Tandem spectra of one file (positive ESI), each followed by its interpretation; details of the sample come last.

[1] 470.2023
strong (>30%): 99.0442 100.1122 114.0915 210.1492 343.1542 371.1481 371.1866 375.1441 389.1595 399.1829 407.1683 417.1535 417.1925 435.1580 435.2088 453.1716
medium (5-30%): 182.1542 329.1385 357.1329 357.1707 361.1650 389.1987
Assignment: The ion is C22H32NO10+. (p = 1.00). Retention time: 6.0 min.
Fragment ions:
m/z 99.0442 C5H7O2+
m/z 182.1542 C11H20NO+
m/z 210.1492 C12H20NO2+
m/z 329.1385 C19H21O5+
m/z 343.1542 C20H23O5+
m/z 357.1329 C20H21O6+
m/z 357.1707 C21H25O5+
m/z 361.1650 C20H25O6+
m/z 371.1481 C21H23O6+ loss of CH9NO4
m/z 375.1441 C20H23O7+ loss of C2H9NO3
m/z 389.1595 C21H25O7+ loss of CH7NO3
m/z 417.1535 C22H25O8+ loss of 2 H2O + NH3

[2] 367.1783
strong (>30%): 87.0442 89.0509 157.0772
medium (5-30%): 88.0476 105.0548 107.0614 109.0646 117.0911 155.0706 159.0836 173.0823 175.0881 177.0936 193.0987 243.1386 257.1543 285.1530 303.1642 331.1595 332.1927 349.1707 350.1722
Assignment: Fragments with one fitting formula: 173.0823 C9H9N4+, 155.0706 C8H11O3+, 117.0911 C6H13O2+, 109.0646 C7H9O+, 105.0548 C4H9O3+, 87.0442 C4H7O2+. Retention time: 6.3 min.

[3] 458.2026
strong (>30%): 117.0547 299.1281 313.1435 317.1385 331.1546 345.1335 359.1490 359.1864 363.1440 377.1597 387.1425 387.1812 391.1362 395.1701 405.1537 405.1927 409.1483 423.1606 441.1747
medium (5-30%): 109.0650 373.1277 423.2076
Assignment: Likely formula C21H28O10 ([M+NH4]+, ion C21H32NO10+). (p = 0.95). Retention time: 5.9 min.
Fragment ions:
m/z 109.0650 C7H9O+
m/z 117.0547 C5H9O3+
m/z 299.1281 C18H19O4+
m/z 313.1435 C19H21O4+
m/z 317.1385 C18H21O5+
m/z 331.1546 C19H23O5+
m/z 345.1335 C19H21O6+
m/z 359.1490 C20H23O6+ loss of CH9NO4
m/z 363.1440 C19H23O7+ loss of C2H9NO3
m/z 373.1277 C20H21O7+ loss of CH11NO3
m/z 377.1597 C20H25O7+ loss of CH7NO3
m/z 395.1701 C20H27O8+ loss of CH5NO2
m/z 405.1537 C21H25O8+ loss of 2 H2O + NH3
m/z 409.1483 C20H25O9+ loss of CH7NO
m/z 441.1747 C21H29O10+ loss of NH3

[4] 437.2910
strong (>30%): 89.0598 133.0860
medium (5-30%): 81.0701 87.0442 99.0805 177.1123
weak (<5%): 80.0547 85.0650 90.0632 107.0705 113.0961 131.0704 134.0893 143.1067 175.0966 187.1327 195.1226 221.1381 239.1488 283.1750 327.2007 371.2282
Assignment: Fragments with one fitting formula: 133.0860 C6H13O3+, 99.0805 C6H11O+, 89.0598 C4H9O2+, 87.0442 C4H7O2+, 81.0701 C6H9+. Commonly read as 133.0860 (polyethylene glycol unit), 89.0598 (polyethylene glycol unit), though other structures fit. Ranked ion formulas (unconfirmed): C25H41O6+ (82% of fragment height). Retention time: 6.0 min.

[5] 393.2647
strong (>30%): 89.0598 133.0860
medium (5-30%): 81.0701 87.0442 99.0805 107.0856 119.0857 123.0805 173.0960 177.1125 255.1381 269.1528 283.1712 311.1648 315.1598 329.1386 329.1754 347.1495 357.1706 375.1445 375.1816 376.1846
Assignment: Ion formula probably C23H37O5+. (p = 0.70). Retention time: 6.0 min.
Fragment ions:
m/z 81.0701 C6H9+
m/z 87.0442 C4H7O2+
m/z 99.0805 C6H11O+
m/z 107.0856 C8H11+
m/z 119.0857 C9H11+
m/z 123.0805 C8H11O+
m/z 173.0960 C12H13O+

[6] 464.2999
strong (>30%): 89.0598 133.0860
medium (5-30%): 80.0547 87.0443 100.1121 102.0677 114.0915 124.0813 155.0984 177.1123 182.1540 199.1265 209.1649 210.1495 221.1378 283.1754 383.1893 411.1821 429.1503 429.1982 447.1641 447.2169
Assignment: Fragments with one fitting formula: 133.0860 C6H13O3+, 114.0915 C6H12NO+, 100.1121 C6H14N+, 89.0598 C4H9O2+, 87.0443 C4H7O2+. Commonly read as 133.0860 (polyethylene glycol unit), 89.0598 (polyethylene glycol unit), though other structures fit. Ranked ion formulas (unconfirmed): C26H42NO6+ (62% of fragment height). Retention time: 6.2 min.

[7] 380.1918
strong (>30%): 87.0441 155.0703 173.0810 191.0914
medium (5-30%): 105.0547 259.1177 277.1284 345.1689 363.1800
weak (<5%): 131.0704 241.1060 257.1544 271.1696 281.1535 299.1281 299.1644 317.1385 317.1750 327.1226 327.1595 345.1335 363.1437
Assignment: Likely CC(O)CC(=O)OC(C)CC(=O)OC(C)CC(=O)OC(C)CC(=O)O (C16H26O9, [M+NH4]+). Likely class: Carboxylic acids and derivatives. (p = 0.71). Retention time: 6.3 min.
Fragment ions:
m/z 87.0441 C4H7O2+
m/z 105.0547 C4H9O3+
m/z 155.0703 C8H11O3+
m/z 173.0810 C8H13O4+
m/z 191.0914 C8H15O5+
m/z 259.1177 C12H19O6+
m/z 277.1284 C12H21O7+
Candidates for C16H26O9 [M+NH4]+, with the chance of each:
CC(O)CC(=O)OC(C)CC(=O)OC(C)CC(=O)OC(C)CC(=O)O: 0.71
other: 0.29

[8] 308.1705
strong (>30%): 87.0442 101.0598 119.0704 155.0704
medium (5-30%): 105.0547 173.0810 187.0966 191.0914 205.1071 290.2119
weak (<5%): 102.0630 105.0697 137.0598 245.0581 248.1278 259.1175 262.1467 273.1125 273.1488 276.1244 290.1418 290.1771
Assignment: [M+NH4]+ of C13H22O7; best candidate, uncertain: COC(=O)CC(C)OC(=O)CC(C)OC(=O)CC(C)O. Likely class: Carboxylic acids and derivatives. (p = 0.51). Retention time: 6.3 min.
Fragment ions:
m/z 87.0442 C4H7O2+
m/z 101.0598 C5H9O2+
m/z 105.0547 C4H9O3+
m/z 119.0704 C5H11O3+
m/z 155.0704 C8H11O3+
m/z 173.0810 C8H13O4+
m/z 187.0966 C9H15O4+
m/z 191.0914 C8H15O5+
m/z 205.1071 C9H17O5+
Candidates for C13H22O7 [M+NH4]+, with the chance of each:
COC(=O)CC(C)OC(=O)CC(C)OC(=O)CC(C)O: 0.51
other: 0.49

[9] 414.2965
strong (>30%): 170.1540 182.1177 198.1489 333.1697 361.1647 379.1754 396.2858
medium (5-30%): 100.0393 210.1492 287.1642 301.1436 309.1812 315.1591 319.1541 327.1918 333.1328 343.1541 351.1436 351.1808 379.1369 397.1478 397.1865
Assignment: The ion is C21H40N3O5+. This scan alone may not settle the call. Some main peaks are unassigned, so the spectrum may be mixed. Retention time: 6.1 min.

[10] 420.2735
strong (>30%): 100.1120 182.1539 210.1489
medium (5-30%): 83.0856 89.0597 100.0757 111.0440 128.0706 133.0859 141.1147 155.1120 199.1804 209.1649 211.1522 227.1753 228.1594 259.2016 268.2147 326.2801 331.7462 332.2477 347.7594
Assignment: Fragments with one fitting formula: 133.0859 C6H13O3+, 128.0706 C6H10NO2+, 111.0440 C6H7O2+, 100.1120 C6H14N+, 100.0757 C5H10NO+, 89.0597 C4H9O2+, 83.0856 C6H11+. Commonly read as 89.0597 (polyethylene glycol unit), though other structures fit. Retention time: 5.9 min.

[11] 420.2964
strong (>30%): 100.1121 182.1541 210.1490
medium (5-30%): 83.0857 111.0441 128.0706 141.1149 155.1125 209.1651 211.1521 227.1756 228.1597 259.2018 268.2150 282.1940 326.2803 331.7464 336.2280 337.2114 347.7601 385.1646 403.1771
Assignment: Fragments with one fitting formula: 128.0706 C6H10NO2+, 111.0441 C6H7O2+, 100.1121 C6H14N+, 83.0857 C6H11+. Ranked ion formulas (unconfirmed): C21H42NO7+ (49% of fragment height); C22H46NO2S2+ (52% of fragment height). Retention time: 6.3 min.

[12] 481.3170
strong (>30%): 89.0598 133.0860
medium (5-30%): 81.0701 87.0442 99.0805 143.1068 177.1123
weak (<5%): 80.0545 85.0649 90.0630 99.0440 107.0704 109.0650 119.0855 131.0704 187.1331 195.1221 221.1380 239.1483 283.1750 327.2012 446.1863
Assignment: Ranked ion formulas (unconfirmed): C27H45O7+ (89% of fragment height). Assuming C27H45O7+: assigned ions: 143.1068 C8H15O2+, 99.0805 C6H11O+, 87.0442 C4H7O2+, 81.0701 C6H9+. Retention time: 6.2 min.

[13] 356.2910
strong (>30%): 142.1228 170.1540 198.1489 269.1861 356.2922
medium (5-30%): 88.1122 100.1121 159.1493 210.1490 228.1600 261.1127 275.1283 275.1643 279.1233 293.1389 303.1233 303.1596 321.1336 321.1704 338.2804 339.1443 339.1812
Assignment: Likely formula C19H37N3O3 ([M+H]+, ion C19H38N3O3+). (p = 0.87). Retention time: 6.1 min.
Fragment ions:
m/z 88.1122 C5H14N+
m/z 100.1121 C6H14N+
m/z 142.1228 C8H16NO+
m/z 159.1493 C8H19N2O+
m/z 170.1540 C10H20NO+
m/z 198.1489 C11H20NO2+
m/z 210.1490 C12H20NO2+
m/z 228.1600 C12H22NO3+
m/z 269.1861 C14H25N2O3+ loss of C5H13N
m/z 338.2804 C19H36N3O2+ loss of H2O
m/z 356.2922 precursor

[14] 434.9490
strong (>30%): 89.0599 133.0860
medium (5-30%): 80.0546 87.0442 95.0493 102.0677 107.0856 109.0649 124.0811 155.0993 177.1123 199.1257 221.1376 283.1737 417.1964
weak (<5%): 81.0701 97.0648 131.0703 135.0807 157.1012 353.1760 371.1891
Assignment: Fragments with one fitting formula: 133.0860 C6H13O3+, 109.0649 C7H9O+, 107.0856 C8H11+, 95.0493 C6H7O+, 89.0599 C4H9O2+, 87.0442 C4H7O2+. Commonly read as 133.0860 (polyethylene glycol unit), 89.0599 (polyethylene glycol unit), though other structures fit. Retention time: 6.0 min.

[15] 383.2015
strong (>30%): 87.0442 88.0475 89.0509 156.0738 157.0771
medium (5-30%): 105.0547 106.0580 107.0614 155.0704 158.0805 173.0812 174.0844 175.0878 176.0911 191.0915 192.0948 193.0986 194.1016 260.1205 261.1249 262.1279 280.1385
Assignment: Fragments with one fitting formula: 173.0812 C8H13O4+, 155.0704 C8H11O3+, 105.0547 C4H9O3+, 87.0442 C4H7O2+. Retention time: 6.3 min.

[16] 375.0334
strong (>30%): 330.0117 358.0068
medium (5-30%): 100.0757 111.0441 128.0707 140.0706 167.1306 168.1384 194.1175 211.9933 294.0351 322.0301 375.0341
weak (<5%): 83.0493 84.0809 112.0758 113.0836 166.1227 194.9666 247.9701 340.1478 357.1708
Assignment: Losses from the precursor: NH3 to 358.0068, CH3NO to 330.0117. Ranked ion formulas (unconfirmed): C11H12N4O9P+ (72% of fragment height); C15H17Cl2N2O3S+ (88% of fragment height). Top candidate: [M+H]+ of C11H11N4O9P. Assuming C11H12N4O9P+: fragments: 358.0068 C11H9N3O9P+, 330.0117 C10H9N3O8P+, 140.0706 C7H10NO2+, 111.0441 C6H7O2+. Retention time: 6.1 min.

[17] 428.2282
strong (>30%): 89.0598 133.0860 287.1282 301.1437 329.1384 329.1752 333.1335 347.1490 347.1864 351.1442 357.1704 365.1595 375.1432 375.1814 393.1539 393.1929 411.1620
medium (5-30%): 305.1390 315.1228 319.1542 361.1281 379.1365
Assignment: Likely formula C21H30O8 ([M+NH4]+, ion C21H34NO8+). (p = 0.91). Retention time: 6.0 min.
Fragment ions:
m/z 89.0598 C4H9O2+
m/z 133.0860 C6H13O3+
m/z 301.1437 C18H21O4+
m/z 315.1228 C18H19O5+
m/z 319.1542 C18H23O5+
m/z 329.1384 C19H21O5+ loss of C2H13NO3
m/z 329.1752 C20H25O4+ loss of CH9NO4
m/z 333.1335 C18H21O6+ loss of C3H13NO2
m/z 347.1490 C19H23O6+ loss of C2H11NO2
m/z 347.1864 C20H27O5+ loss of CH7NO3
m/z 351.1442 C18H23O7+ loss of C3H11NO
m/z 357.1704 C21H25O5+ loss of H9NO3
m/z 365.1595 C19H25O7+ loss of C2H9NO
m/z 375.1814 C21H27O6+ loss of 2 H2O + NH3

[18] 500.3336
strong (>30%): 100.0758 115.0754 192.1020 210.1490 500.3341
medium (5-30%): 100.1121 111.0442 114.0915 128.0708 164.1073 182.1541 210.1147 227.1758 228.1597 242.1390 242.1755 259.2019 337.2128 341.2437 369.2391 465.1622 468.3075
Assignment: Likely formula C25H45N3O7 ([M+H]+, ion C25H46N3O7+). (p = 0.88). Retention time: 6.2 min.
Fragment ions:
m/z 100.0758 C5H10NO+
m/z 100.1121 C6H14N+
m/z 111.0442 C6H7O2+
m/z 114.0915 C6H12NO+
m/z 115.0754 C6H11O2+
m/z 128.0708 C6H10NO2+
m/z 164.1073 C10H14NO+
m/z 182.1541 C11H20NO+
m/z 192.1020 C11H14NO2+
m/z 210.1147 C14H14N2+•
m/z 210.1490 C12H20NO2+
m/z 227.1758 C12H23N2O2+
m/z 228.1597 C12H22NO3+
m/z 242.1390 C12H20NO4+
m/z 242.1755 C13H24NO3+
m/z 259.2019 C13H27N2O3+
m/z 337.2128 C18H29N2O4+
m/z 341.2437 C18H33N2O4+
m/z 369.2391 C19H33N2O5+
m/z 468.3075 C24H42N3O6+ loss of CH4O
m/z 500.3341 precursor

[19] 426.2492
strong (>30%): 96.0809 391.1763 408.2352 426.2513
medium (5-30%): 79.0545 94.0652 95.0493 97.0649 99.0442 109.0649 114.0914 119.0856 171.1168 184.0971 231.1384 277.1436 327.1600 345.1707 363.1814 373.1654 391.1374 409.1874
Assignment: Ion formula probably C22H36NO7+. This scan alone may not settle the call. (p = 0.74). Retention time: 6.2 min.
Fragment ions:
m/z 79.0545 C6H7+
m/z 94.0652 C6H8N+
m/z 95.0493 C6H7O+
m/z 96.0809 C6H10N+
m/z 97.0649 C6H9O+
m/z 99.0442 C5H7O2+
m/z 109.0649 C7H9O+
m/z 114.0914 C6H12NO+
m/z 119.0856 C9H11+
m/z 171.1168 C13H15+
m/z 184.0971 C9H14NO3+
m/z 231.1384 C15H19O2+
m/z 277.1436 C16H21O4+
m/z 327.1600 C20H23O4+ loss of C2H13NO3
m/z 345.1707 C20H25O5+ loss of C2H11NO2
m/z 363.1814 C20H27O6+ loss of C2H9NO
m/z 426.2513 precursor

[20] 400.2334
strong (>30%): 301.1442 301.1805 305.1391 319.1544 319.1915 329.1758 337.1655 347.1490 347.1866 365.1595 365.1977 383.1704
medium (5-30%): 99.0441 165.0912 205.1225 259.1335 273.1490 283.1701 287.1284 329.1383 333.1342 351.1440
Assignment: Likely formula C20H30O7 ([M+NH4]+, ion C20H34NO7+). (p = 0.92). Retention time: 6.1 min.
Fragment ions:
m/z 99.0441 C5H7O2+
m/z 165.0912 C10H13O2+
m/z 205.1225 C13H17O2+
m/z 273.1490 C17H21O3+
m/z 283.1701 C19H23O2+
m/z 287.1284 C17H19O4+
m/z 301.1442 C18H21O4+ loss of C2H13NO3
m/z 301.1805 C19H25O3+ loss of CH9NO4
m/z 305.1391 C17H21O5+ loss of C3H13NO2
m/z 319.1544 C18H23O5+ loss of C2H11NO2
m/z 319.1915 C19H27O4+ loss of CH7NO3
m/z 329.1758 C20H25O4+ loss of H9NO3
m/z 337.1655 C18H25O6+ loss of C2H9NO
m/z 347.1866 C20H27O5+ loss of 2 H2O + NH3

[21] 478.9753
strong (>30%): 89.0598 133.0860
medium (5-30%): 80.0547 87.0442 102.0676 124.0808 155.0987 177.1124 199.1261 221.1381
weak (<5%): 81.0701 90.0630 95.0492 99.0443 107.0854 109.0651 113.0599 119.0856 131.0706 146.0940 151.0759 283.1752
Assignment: Fragments with one fitting formula: 133.0860 C6H13O3+, 89.0598 C4H9O2+, 87.0442 C4H7O2+. Commonly read as 133.0860 (polyethylene glycol unit), 89.0598 (polyethylene glycol unit), though other structures fit. Retention time: 6.2 min.

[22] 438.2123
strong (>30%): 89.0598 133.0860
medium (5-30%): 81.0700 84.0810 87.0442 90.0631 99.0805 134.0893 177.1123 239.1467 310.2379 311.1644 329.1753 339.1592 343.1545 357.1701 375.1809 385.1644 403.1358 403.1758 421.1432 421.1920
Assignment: Likely formula C22H28O8 ([M+NH4]+, ion C22H32NO8+). (p = 0.77). Retention time: 6.1 min.
Fragment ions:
m/z 81.0700 C6H9+
m/z 87.0442 C4H7O2+
m/z 89.0598 C4H9O2+
m/z 99.0805 C6H11O+
m/z 133.0860 C6H13O3+
m/z 177.1123 C8H17O4+
m/z 311.1644 C20H23O3+
m/z 329.1753 C20H25O4+
m/z 339.1592 C21H23O4+ loss of CH9NO4
m/z 343.1545 C20H23O5+ loss of C2H9NO3
m/z 357.1701 C21H25O5+ loss of CH7NO3
m/z 375.1809 C21H27O6+ loss of CH5NO2
m/z 385.1644 C22H25O6+ loss of 2 H2O + NH3
m/z 403.1758 C22H27O7+ loss of H2O + NH3

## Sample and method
Source given for the study: environmental samples
Mass spectrometer: Q Exactive
Study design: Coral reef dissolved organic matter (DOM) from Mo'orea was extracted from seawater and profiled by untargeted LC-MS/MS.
Setting: coral reef, Mo'orea
Material: seawater DOM (PPL extract)
Method: Q Exactive LC-MS/MS, PPL extract
Study: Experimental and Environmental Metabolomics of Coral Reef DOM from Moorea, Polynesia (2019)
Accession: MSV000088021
